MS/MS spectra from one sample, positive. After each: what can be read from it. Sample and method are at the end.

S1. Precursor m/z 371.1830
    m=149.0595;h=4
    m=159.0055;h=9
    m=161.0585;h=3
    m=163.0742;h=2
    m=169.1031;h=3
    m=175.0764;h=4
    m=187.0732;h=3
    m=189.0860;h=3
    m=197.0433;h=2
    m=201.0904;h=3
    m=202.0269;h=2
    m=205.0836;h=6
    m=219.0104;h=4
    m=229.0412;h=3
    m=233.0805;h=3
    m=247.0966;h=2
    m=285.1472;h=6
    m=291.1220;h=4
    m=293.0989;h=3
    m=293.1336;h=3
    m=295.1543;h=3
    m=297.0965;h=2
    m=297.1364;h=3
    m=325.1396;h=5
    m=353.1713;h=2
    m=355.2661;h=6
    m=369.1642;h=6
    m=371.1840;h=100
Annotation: Best ion formula, uncertain: C20H28NaO5+. (p = 0.80). RT 0.3 min.
Peak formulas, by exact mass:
149.0595 = C9H9O2+
159.0055 = C7H4NaO3+
161.0585 = C10H9O2+
163.0742 = C10H11O2+
187.0732 = C10H12NaO2+
197.0433 = C9H9O5+
201.0904 = C13H13O2+
205.0836 = C10H14NaO3+
233.0805 = C13H13O4+
247.0966 = C14H15O4+
285.1472 = C18H21O3+
291.1220 = C16H19O5+
295.1543 = C16H23O5+
325.1396 = C18H22NaO4+
353.1713 = C20H26NaO4+
371.1840 = C20H28NaO5+ (precursor)

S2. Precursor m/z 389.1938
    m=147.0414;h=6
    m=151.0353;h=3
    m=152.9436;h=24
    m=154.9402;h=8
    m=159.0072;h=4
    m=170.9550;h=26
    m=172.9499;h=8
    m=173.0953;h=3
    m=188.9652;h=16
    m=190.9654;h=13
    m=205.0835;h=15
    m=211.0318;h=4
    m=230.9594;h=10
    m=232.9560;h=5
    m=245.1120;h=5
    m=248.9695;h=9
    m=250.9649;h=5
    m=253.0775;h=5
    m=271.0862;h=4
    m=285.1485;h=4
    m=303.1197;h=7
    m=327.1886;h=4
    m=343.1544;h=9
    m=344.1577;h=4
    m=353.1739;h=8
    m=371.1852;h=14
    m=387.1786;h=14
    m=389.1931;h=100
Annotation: Best ion formula, uncertain: C20H30NaO6+. RT 0.3 min.

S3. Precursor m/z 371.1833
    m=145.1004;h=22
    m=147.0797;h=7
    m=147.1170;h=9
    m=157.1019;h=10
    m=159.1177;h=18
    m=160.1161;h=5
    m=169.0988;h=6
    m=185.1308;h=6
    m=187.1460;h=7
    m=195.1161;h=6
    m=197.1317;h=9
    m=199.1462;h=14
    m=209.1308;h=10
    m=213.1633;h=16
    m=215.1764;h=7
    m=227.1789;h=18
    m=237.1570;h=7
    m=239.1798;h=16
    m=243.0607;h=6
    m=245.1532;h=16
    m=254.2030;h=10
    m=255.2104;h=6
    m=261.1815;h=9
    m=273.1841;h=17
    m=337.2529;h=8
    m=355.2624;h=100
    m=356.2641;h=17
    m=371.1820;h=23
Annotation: Best ion formula, uncertain: C20H28NaO5+. RT 0.8 min.

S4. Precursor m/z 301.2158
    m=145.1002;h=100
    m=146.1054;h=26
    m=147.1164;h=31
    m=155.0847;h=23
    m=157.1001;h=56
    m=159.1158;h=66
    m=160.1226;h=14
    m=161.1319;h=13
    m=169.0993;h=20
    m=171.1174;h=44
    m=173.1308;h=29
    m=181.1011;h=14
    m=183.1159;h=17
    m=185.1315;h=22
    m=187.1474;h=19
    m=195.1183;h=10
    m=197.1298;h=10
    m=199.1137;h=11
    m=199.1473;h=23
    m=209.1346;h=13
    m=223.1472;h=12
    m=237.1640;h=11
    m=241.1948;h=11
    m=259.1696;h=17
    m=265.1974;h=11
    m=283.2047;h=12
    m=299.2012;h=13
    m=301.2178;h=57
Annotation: Tentative formulas, best first: C20H29O2+ (60% of fragment height). Assuming C20H29O2+: main product ions: 283.2047 C20H27O+, 259.1696 C17H23O2+, 241.1948 C18H25+, 237.1640 C18H21+, 223.1472 C17H19+, 199.1473 C15H19+, 187.1474 C14H19+, 185.1315 C14H17+, 183.1159 C14H15+, 171.1174 C13H15+, 161.1319 C12H17+, 159.1158 C12H15+, 155.0847 C12H11+, 147.1164 C11H15+. Neutral losses: H2O to 283.2047, C2H4O2 to 241.1948. RT 2.3 min.

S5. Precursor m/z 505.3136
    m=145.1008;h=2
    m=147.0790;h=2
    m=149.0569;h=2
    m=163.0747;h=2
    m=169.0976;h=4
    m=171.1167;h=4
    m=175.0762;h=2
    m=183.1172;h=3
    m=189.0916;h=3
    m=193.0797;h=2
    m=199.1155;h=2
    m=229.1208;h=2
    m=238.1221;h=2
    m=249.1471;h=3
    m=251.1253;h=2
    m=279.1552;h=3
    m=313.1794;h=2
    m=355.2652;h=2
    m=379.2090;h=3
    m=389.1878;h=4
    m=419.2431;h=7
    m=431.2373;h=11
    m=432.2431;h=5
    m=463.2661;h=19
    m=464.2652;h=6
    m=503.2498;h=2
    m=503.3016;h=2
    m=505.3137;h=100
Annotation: Neutral losses: C3H6 to 463.2661. Small ions: 171.1167 C13H15+. RT 2.4 min.

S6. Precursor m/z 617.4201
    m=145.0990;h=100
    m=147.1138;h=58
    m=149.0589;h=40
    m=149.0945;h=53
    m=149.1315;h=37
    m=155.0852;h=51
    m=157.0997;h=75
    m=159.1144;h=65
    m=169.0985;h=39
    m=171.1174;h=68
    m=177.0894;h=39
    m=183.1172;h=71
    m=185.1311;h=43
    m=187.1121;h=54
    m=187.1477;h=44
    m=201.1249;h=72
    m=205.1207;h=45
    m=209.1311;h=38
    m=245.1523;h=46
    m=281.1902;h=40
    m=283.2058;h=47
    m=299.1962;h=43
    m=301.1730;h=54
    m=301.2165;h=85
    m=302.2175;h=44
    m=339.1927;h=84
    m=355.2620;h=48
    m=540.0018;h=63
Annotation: Best ion formula, uncertain: C40H57O5+. RT 2.4 min.

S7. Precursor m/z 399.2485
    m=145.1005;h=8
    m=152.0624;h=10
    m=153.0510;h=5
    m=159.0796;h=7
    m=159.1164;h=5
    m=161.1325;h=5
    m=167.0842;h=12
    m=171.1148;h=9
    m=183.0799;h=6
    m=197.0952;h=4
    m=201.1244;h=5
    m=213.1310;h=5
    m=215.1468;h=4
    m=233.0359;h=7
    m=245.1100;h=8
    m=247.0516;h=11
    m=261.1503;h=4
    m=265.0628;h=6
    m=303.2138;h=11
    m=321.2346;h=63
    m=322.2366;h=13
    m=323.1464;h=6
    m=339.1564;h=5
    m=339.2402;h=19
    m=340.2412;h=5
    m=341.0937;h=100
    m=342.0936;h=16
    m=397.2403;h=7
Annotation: Small ions: 159.1164 C12H15+. RT 2.8 min.

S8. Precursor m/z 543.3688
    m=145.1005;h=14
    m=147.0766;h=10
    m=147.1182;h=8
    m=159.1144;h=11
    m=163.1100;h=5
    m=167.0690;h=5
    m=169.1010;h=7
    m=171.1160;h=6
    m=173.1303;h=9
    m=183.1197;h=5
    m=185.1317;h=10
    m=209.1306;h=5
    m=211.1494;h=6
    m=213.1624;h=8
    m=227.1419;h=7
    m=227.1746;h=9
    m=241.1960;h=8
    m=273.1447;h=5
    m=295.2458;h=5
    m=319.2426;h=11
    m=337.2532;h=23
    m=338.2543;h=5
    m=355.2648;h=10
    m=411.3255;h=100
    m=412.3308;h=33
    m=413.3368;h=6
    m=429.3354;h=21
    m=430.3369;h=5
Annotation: Neutral losses: C5H8O4 to 411.3255. Small ions: 171.1160 C13H15+, 147.0766 C5H11N2O3+. RT 2.9 min.

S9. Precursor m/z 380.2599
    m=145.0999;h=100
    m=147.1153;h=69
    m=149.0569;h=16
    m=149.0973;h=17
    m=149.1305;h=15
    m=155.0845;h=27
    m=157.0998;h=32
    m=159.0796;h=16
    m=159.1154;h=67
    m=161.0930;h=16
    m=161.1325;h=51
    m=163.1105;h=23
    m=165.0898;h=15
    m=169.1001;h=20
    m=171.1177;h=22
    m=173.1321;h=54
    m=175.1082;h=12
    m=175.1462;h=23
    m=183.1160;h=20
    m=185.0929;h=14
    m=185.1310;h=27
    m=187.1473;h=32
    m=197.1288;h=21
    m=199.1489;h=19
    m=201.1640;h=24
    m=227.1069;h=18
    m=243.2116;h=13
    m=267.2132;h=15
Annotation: Small ions: 173.1321 C13H17+, 161.1325 C12H17+, 155.0845 C12H11+. RT 3.2 min.

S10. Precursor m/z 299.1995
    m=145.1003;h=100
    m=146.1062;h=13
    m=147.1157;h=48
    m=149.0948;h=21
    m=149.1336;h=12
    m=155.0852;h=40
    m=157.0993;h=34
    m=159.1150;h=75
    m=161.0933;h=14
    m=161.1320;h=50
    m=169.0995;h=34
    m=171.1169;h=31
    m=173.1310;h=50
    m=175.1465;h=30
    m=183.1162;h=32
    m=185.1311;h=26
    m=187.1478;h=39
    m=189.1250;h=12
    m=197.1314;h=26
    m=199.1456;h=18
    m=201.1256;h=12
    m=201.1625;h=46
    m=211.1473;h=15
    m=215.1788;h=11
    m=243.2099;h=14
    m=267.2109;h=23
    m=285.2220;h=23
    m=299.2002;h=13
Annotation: Small ions: 171.1169 C13H15+, 161.1320 C12H17+, 155.0852 C12H11+. RT 3.3 min.

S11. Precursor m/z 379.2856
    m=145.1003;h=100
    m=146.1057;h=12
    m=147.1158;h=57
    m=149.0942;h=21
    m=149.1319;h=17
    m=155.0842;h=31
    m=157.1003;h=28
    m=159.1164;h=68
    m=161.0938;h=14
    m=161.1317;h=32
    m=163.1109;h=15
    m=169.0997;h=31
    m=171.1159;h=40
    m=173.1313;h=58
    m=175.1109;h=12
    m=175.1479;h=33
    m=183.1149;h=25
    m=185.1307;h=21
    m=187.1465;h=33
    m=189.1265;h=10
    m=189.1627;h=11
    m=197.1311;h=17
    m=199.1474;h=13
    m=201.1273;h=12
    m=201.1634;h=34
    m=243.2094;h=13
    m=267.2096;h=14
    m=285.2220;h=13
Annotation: Tentative formulas, best first: C23H39O4+ (59% of fragment height); C24H35N4+ (66% of fragment height). Small ions: 171.1159 C13H15+, 161.1317 C12H17+, 159.1164 C12H15+, 149.1319 C11H17+, 147.1158 C11H15+. RT 3.3 min.

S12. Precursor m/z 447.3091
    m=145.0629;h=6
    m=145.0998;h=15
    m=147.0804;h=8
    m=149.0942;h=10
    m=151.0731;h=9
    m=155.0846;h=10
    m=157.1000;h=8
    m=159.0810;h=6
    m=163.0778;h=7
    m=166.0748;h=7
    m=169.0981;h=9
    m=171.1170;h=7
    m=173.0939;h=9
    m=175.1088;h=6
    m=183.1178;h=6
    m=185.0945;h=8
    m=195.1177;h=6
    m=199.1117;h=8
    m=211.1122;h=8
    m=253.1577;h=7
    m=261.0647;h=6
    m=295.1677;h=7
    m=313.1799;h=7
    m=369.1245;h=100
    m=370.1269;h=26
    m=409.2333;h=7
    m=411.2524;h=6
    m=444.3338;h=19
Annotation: Best ion formula, uncertain: C27H43O5+. A better scan would help confirm this. Much of the strong signal is not assigned to this ion. RT 3.5 min.

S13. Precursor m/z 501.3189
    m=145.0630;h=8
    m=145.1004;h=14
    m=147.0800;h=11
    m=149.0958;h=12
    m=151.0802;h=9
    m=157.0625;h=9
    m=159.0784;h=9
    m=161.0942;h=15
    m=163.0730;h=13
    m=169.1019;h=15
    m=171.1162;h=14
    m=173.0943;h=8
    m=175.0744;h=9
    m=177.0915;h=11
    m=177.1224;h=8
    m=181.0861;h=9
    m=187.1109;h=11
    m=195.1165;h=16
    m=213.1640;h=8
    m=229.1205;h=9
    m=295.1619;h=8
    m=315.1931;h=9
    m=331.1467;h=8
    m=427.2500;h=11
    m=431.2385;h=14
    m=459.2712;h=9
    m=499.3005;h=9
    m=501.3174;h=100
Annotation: Best ion formula, uncertain: C28H46NaO6+. (p = 0.57). RT 3.6 min.
Peak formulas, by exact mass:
145.0630 = C8H10NaO+
147.0800 = C10H11O+
149.0958 = C10H13O+
157.0625 = C9H10NaO+
159.0784 = C9H12NaO+
161.0942 = C9H14NaO+
163.0730 = C8H12NaO2+
171.1162 = C13H15+
173.0943 = C10H14NaO+
175.0744 = C11H11O2+
177.0915 = C11H13O2+
181.0861 = C10H13O3+
187.1109 = C13H15O+
195.1165 = C15H15+
213.1640 = C16H21+
229.1205 = C13H18NaO2+
315.1931 = C18H28NaO3+
431.2385 = C23H36NaO6+
459.2712 = C25H40NaO6+
501.3174 = C28H46NaO6+ (precursor)

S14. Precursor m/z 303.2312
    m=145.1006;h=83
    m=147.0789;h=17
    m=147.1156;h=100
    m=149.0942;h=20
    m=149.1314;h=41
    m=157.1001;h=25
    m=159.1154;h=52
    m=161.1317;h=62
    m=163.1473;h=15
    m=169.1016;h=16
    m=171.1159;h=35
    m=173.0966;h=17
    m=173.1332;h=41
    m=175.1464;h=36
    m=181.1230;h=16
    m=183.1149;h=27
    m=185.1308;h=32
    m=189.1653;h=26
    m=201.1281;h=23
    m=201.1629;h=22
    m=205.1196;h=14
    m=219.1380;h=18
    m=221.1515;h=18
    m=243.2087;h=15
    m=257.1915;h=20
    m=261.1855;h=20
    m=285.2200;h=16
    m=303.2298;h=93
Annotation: Best ion formula, uncertain: C18H32NaO2+. Another ion of the same compound would help confirm this. RT 3.7 min.

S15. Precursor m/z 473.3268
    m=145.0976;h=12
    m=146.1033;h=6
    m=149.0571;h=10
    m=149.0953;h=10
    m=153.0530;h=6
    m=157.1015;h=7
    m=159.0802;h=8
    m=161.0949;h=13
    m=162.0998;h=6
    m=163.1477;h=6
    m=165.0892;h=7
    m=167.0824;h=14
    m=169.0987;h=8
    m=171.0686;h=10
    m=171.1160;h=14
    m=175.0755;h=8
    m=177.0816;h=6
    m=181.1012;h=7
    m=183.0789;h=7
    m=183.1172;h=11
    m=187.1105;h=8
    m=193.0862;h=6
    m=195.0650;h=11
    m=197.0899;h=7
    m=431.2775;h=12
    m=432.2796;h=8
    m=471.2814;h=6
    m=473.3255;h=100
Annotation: Best ion formula, uncertain: C29H45O5+. RT 3.7 min.

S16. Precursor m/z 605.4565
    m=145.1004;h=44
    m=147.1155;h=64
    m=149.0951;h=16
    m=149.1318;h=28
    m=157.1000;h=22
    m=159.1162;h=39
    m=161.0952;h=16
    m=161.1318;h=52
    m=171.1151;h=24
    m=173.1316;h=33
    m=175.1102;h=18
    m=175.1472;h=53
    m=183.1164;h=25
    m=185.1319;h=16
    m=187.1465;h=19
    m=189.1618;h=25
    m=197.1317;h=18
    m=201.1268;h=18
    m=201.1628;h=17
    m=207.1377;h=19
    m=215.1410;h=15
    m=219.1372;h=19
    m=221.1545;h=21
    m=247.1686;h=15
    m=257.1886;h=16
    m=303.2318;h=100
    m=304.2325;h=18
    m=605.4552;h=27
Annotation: Best ion formula, uncertain: C40H61O4+. (p = 0.89). RT 3.7 min.
Peak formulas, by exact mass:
149.0951 = C10H13O+
149.1318 = C11H17+
159.1162 = C12H15+
161.0952 = C11H13O+
161.1318 = C12H17+
173.1316 = C13H17+
175.1472 = C13H19+
183.1164 = C14H15+
185.1319 = C14H17+
197.1317 = C15H17+
201.1268 = C14H17O+
201.1628 = C15H21+
207.1377 = C13H19O2+
219.1372 = C14H19O2+
247.1686 = C16H23O2+
257.1886 = C18H25O+
303.2318 = C20H31O2+
605.4552 = C40H61O4+ (precursor)

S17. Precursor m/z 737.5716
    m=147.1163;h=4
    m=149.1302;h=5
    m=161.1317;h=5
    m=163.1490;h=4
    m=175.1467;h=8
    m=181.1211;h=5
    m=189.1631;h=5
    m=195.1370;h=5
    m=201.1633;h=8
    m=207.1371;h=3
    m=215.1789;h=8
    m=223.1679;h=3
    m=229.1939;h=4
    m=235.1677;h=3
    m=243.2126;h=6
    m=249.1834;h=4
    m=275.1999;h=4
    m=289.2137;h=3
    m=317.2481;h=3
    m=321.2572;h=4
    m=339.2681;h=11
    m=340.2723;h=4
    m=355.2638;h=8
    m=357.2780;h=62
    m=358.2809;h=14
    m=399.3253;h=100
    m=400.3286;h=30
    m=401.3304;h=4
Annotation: Best ion formula, uncertain: C47H77O6+. (p = 0.58). RT 3.7 min.
Peak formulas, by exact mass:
161.1317 = C12H17+
181.1211 = C11H17O2+
189.1631 = C14H21+
195.1370 = C12H19O2+
201.1633 = C15H21+
215.1789 = C16H23+
249.1834 = C16H25O2+
275.1999 = C18H27O2+
339.2681 = C24H35O+
355.2638 = C24H35O2+
357.2780 = C24H37O2+
399.3253 = C27H43O2+

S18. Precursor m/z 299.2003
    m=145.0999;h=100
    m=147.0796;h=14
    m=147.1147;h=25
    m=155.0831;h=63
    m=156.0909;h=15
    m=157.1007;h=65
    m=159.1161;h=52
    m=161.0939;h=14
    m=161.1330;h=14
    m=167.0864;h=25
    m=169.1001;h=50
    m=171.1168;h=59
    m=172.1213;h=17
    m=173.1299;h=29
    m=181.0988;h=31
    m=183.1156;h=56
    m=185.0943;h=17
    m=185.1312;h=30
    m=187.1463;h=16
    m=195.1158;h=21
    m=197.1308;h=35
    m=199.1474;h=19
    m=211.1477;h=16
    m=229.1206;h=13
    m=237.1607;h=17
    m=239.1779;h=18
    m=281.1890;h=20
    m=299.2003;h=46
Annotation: Ion formula C20H27O2+; adduct and structure open. RT 3.8 min.

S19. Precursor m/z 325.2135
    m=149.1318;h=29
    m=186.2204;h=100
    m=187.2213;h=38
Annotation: Ion formula C20H30NaO2+; adduct and structure open. Another ion of the same compound would help confirm this. Much of the strong signal is not assigned to this ion. RT 3.8 min.

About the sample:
Acquired on: maXis
Study design: Synthetic mixtures of acyl esters were made by esterification with fatty acids of different chain lengths and analysed by LC-MS/MS to create reference MS/MS spectra. These spectra support reverse metabolomics searches of public data. No biological comparison is designed.
Method: LC-MS/MS, maXis Q-ToF, positive mode
Material: synthetic acyl ester mixture with fatty acid C20:5
Run type: standard
Project: Synthetic mixtures of acyl esters
Repository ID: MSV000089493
